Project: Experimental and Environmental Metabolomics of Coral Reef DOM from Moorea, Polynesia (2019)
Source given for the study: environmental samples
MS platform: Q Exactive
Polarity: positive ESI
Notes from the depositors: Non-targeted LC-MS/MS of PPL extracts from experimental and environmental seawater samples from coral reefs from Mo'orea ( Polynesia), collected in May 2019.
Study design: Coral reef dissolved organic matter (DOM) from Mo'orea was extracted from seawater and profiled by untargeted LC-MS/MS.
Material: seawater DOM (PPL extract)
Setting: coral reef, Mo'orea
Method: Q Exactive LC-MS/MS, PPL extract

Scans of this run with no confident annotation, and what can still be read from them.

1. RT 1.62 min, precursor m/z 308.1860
strong (>30%): 308.1862 [C17H26NO4+ (precursor)]
medium (5-30%): 291.1342
weak (<5%): 85.0286 [C4H5O2+] 98.0605 [C5H8NO+] 99.0442 [C5H7O2+] 100.0758 [C5H10NO+] 110.0600 [C6H8NO+] 111.0442 [C6H7O2+] 126.0552 [C6H8NO2+] 128.0705 [C6H10NO2+] 138.0551 [C7H8NO2+] 170.0823 [C8H12NO3+] 195.0659 [C10H11O4+] 258.1337 276.1446 290.1054 290.1410 290.1765
Result: Tentative composition C17H26NO4+. Another ion of the same compound would help confirm this. Estimated probability 0.65.

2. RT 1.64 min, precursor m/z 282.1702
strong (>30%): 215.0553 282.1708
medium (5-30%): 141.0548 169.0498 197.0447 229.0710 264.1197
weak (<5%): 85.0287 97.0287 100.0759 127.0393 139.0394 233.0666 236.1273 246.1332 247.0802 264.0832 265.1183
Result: The ion is C15H24NO4+. This scan alone may not settle the call.

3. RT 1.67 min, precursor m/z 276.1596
strong (>30%): 276.1602 [C16H22NO3+ (precursor)]
weak (<5%): 98.0601 [C5H8NO+] 125.0237 [C6H5O3+] 126.0549 [C6H8NO2+] 140.0900 181.0851 184.0592 195.1018 [C11H15O3+ (loss of C5H7N)] 198.1124 [C10H16NO3+ (loss of C6H6)] 223.0967 230.0817 230.1174 [C14H16NO2+ (loss of C2H6O)] 241.0717 241.1073 244.0811 258.0397 258.1119 258.1517
Result: Tentative composition C16H22NO3+. Estimated probability 0.86.

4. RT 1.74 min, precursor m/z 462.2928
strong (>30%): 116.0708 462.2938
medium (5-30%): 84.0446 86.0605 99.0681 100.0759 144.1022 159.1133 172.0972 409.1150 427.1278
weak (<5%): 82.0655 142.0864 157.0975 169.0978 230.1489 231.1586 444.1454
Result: Small ions: 172.0972 C8H14NO3+, 169.0978 C8H13N2O2+, 159.1133 C7H15N2O2+, 157.0975 C7H13N2O2+, 144.1022 C7H14NO2+, 142.0864 C7H12NO2+, 116.0708 C5H10NO2+, 100.0759 C5H10NO+, 86.0605 C4H8NO+, 84.0446 C4H6NO+, 82.0655 C5H8N+. Formula candidates: C20H40N5O7+, score 0.11. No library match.

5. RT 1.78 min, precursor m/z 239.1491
strong (>30%): 89.0599 [C4H9O2+ (piece *CCOCCO)] 133.0861 [C6H13O3+ (piece *CCOCCOCCO)]
medium (5-30%): 111.0443 [C6H7O2+] 129.0548 [C6H9O3+] 139.0392
weak (<5%): 83.0494 87.0443 [C4H7O2+] 97.0287 99.0441 101.0599 107.0705 119.0858 135.0112 151.0967 161.0963 177.1133 179.1061 195.1241
Result: Likely pentaethylene glycol, OCCOCCOCCOCCOCCO (C10H22O6, [M+H]+). Estimated probability 0.82.
Candidates for C10H22O6 [M+H]+, with the chance of each: pentaethylene glycol, OCCOCCOCCOCCOCCO: 82%; other: 18%

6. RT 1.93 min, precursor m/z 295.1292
strong (>30%): 277.1188 [C14H17N2O4+ (loss of H2O)] 295.1287 [C14H19N2O5+ (precursor)]
medium (5-30%): 137.0950 249.1238 [C13H17N2O3+ (loss of CH2O2)] 251.1396 [C13H19N2O3+ (loss of CO2)] 259.1077 [C14H15N2O3+ (loss of 2 H2O)] 277.0823 277.1534 278.1036 [C14H16NO5+ (loss of NH3)]
weak (<5%): 93.0700 [C7H9+] 95.0493 [C6H7O+] 97.0651 [C6H9O+] 109.0650 [C7H9O+] 111.0442 [C6H7O2+] 125.0600 [C7H9O2+] 161.0963 [C11H13O+] 232.0970 [C13H14NO3+ (loss of CH5NO2)] 233.1297 [C13H17N2O2+ (loss of CH2O3)]
Result: Tentative composition C14H19N2O5+. Estimated probability 0.88.

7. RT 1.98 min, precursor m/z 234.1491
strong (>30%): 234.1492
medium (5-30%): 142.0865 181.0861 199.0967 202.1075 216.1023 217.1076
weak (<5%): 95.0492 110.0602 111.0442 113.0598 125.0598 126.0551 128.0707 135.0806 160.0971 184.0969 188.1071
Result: The ion is C14H20NO2+. This scan alone may not settle the call.

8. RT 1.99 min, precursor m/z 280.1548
strong (>30%): 280.1554 [C15H22NO4+ (precursor)]
medium (5-30%): 182.1179 [C10H16NO2+ (loss of C5H6O2)] 262.1080 262.1451 [C15H20NO3+ (loss of H2O)]
weak (<5%): 86.0966 [C5H12N+] 99.0440 [C5H7O2+] 110.0714 111.0442 [C6H7O2+] 127.0388 [C6H7O3+] 134.0964 [C9H12N+] 139.0393 [C7H7O3+] 216.1024 [C13H14NO2+ (loss of C2H8O2)] 220.1328 [C13H18NO2+ (loss of C2H4O2)] 234.1120 [C13H16NO3+ (loss of C2H6O)] 234.1497 [C14H20NO2+ (loss of CH2O2)] 244.0968 248.0916 262.1809
Result: Tentative composition C15H22NO4+. Estimated probability 0.89.

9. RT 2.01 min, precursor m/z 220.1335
strong (>30%): 220.1336 [C13H18NO2+ (precursor)]
medium (5-30%): 170.0814 188.0921 202.1228 [C13H16NO+ (loss of H2O)]
weak (<5%): 83.0494 [C5H7O+] 84.0447 [C4H6NO+] 86.0602 [C4H8NO+] 99.0442 [C5H7O2+] 110.0603 [C6H8NO+] 111.0442 [C6H7O2+] 112.0759 [C6H10NO+] 114.0551 [C5H8NO2+] 126.0552 [C6H8NO2+ (loss of C7H10)] 128.0708 [C6H10NO2+ (loss of C7H8)] 152.0708 [C8H10NO2+ (loss of C5H8)] 174.0908 [C11H12NO+ (loss of C2H6O)] 174.1275 [C12H16N+ (loss of CH2O2)] 202.0867
Result: C13H18NO2+; most likely C13H17NO2 as [M+H]+. No structure assigned. Estimated probability 0.78.

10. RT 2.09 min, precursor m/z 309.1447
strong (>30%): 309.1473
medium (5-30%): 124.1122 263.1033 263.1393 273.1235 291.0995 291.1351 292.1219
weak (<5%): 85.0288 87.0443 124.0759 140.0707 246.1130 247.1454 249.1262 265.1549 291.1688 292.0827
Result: Neutral losses: H2O to 291.1351, 2 H2O to 273.1235, CH2O2 to 263.1393, C2H6O to 263.1033. Small ions: 140.0707 C7H10NO2+, 124.1122 C8H14N+, 124.0759 C7H10NO+, 87.0443 C4H7O2+, 85.0288 C4H5O2+. Formula: undetermined. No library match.

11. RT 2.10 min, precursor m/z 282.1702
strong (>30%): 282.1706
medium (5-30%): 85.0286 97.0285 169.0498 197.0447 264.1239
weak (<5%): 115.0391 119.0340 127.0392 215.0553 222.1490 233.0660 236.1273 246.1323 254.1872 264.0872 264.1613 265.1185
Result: Tentative composition C15H24NO4+.

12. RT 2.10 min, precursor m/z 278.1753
strong (>30%): 278.1755 [C16H24NO3+ (precursor)]
medium (5-30%): 158.0814 [C7H12NO3+] 260.1291
weak (<5%): 83.0493 [C5H7O+] 99.0442 [C5H7O2+] 111.0443 [C6H7O2+] 126.0552 [C6H8NO2+] 128.0706 [C6H10NO2+] 170.0815 [C8H12NO3+] 204.0856 218.1181 [C13H16NO2+ (loss of C3H8O)] 232.0951 232.1329 [C14H18NO2+ (loss of C2H6O)] 234.1477 246.1156 260.0930 260.1653 [C16H22NO2+ (loss of H2O)] 261.1260
Result: Tentative composition C16H24NO3+. Estimated probability 0.72.

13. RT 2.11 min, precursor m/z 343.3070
strong (>30%): 100.1122 [C6H14N+] 343.3071 [C18H39N4O2+ (precursor)]
medium (5-30%): 209.1651 227.1757 [C12H23N2O2+]
weak (<5%): 83.0493 [C5H7O+] 83.0857 85.0286 [C4H5O2+] 87.0442 [C4H7O2+] 97.0287 [C5H5O2+] 98.0317 99.0443 101.0598 111.0442 [C6H7O2+] 117.1385 129.0549 308.1155 325.1453 326.1271
Result: [M+H]+ of C18H38N4O2; best candidate, uncertain: N,N'-bis(6-aminohexyl)hexanediamide, NCCCCCCNC(=O)CCCCC(=O)NCCCCCCN. Estimated probability 0.54.
Candidates for C18H38N4O2 [M+H]+, with the chance of each: N,N'-bis(6-aminohexyl)hexanediamide, NCCCCCCNC(=O)CCCCC(=O)NCCCCCCN: 54%; other: 46%

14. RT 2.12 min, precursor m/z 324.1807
strong (>30%): 324.1809 [C17H26NO5+ (precursor)]
medium (5-30%): 307.1281
weak (<5%): 83.0494 [C5H7O+] 85.0286 [C4H5O2+] 86.0966 [C5H12N+] 97.0285 [C5H5O2+] 109.0649 [C7H9O+] 110.0715 111.0441 [C6H7O2+] 127.0391 [C6H7O3+] 138.0550 [C7H8NO2+] 138.1276 [C9H16N+] 274.1293 278.0993 292.1406 306.0988 306.1369 306.1715
Result: C17H26NO5+; most likely C17H25NO5 as [M+H]+. No structure assigned. Estimated probability 0.76.

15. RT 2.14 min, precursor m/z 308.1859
strong (>30%): 308.1871 [C17H26NO4+ (precursor)]
medium (5-30%): 276.1452
weak (<5%): 83.0493 [C5H7O+] 110.0603 [C6H8NO+] 111.0441 [C6H7O2+] 124.0759 [C7H10NO+] 126.0551 [C6H8NO2+] 138.0551 [C7H8NO2+] 144.0657 [C6H10NO3+] 186.0768 [C8H12NO4+] 226.1071 [C11H16NO4+ (loss of C6H10)] 244.1153 258.1341 262.1096 290.1052 290.1425 290.1769 291.1351
Result: Tentative composition C17H26NO4+. This scan alone may not settle the call. Estimated probability 0.87.
